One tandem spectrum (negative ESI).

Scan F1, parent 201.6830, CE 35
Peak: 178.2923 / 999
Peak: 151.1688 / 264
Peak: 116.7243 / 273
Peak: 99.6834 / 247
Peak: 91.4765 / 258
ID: Likely inorganic or metal-containing ion. This scan alone may not settle the call. (p = 0.78) The spectrum may be mixed. tR 0.0 min.

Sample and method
Sample origin: Homo sapiens
Acquired on: Thermo Orbitrap Fusion Lumos Tribrid
This injection: method: reversed-phase negative mode; clinical group: leukemia; material: pre-infusion CD19 CAR-T cells; outcome: Short term responders; sample source: CAR-T cells
Dataset: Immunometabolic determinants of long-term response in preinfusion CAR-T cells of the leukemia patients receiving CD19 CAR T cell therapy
